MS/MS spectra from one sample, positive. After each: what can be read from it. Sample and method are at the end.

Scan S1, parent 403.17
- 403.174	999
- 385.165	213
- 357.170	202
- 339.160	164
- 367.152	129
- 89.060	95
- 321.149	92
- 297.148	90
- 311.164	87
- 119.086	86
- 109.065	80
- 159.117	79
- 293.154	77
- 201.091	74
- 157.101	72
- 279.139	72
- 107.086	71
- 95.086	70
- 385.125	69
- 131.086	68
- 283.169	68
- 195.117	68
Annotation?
Reads as calcium adduct ion (CaC17H33NO5S+). RT 351 s.

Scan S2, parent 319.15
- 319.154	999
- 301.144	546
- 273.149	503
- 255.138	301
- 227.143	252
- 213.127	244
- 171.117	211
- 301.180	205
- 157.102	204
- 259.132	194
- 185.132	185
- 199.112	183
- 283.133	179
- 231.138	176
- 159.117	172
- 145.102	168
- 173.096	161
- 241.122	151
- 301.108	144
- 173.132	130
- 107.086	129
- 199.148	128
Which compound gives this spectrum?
By mass alone: 173.132 C13H17+, 159.117 C12H15+, 107.086 C8H11+. RT 351 s.

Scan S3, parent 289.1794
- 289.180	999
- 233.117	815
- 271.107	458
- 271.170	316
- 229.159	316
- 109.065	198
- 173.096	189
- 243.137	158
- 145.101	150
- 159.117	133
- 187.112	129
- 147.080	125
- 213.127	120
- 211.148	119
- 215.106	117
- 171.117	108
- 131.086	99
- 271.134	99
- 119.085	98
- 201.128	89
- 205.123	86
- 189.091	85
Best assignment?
By mass alone: 171.117 C13H15+, 159.117 C12H15+, 131.086 C10H11+, 119.085 C9H11+, 109.065 C7H9O+. RT 369 s.

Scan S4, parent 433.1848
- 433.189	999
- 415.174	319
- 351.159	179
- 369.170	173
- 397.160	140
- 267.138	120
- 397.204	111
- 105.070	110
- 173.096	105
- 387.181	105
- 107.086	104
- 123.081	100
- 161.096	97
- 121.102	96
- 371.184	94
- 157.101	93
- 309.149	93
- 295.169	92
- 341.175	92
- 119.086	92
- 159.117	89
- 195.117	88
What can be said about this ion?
By mass alone: 161.096 C11H13O+, 159.117 C12H15+, 123.081 C8H11O+, 121.102 C9H13+, 119.086 C9H11+, 107.086 C8H11+, 105.070 C8H9+. RT 364 s.

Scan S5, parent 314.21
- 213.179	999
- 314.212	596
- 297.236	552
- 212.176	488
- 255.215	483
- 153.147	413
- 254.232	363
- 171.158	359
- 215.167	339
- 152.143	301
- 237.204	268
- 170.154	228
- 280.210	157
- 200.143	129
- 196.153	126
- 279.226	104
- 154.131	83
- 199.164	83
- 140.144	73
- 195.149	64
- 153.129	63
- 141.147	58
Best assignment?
By mass alone: 170.154 C10H20NO+, 152.143 C10H18N+, 140.144 C9H18N+. RT 372 s.

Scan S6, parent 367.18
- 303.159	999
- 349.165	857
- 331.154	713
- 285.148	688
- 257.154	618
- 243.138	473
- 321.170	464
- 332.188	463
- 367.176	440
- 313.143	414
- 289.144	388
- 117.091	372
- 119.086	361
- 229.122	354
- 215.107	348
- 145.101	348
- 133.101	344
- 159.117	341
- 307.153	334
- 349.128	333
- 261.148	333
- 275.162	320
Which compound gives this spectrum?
Reads as calcium adduct ion (CaC18H31O5+). RT 373 s.

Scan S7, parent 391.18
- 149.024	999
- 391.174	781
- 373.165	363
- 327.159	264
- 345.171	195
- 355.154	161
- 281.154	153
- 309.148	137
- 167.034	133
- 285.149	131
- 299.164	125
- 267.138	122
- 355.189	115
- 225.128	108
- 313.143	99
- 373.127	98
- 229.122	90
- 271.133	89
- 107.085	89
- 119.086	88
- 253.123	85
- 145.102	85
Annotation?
Reads as calcium adduct ion (CaC17H34NO4Cl+). RT 356 s.

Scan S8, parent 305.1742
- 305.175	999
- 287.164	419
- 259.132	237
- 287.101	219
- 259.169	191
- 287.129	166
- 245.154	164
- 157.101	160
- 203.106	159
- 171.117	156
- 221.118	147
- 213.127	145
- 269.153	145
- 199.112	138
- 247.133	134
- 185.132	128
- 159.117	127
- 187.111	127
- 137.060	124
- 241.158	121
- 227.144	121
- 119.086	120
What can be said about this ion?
By mass alone: 171.117 C13H15+, 159.117 C12H15+, 137.060 C8H9O2+, 119.086 C9H11+. RT 365 s.

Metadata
Source given for the study: environmental samples
Acquired on: Q Exactive
Study design: Non-targeted LC-MS/MS of solid-phase extracted (PPL) dissolved organic matter from marine community metabolomes of the California Current Ecosystem. The runs are field samples along a cruise, with blanks and QC runs; no experimental contrast is designed.
Extract: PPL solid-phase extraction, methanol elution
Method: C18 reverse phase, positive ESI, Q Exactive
Material: seawater dissolved organic matter
Title: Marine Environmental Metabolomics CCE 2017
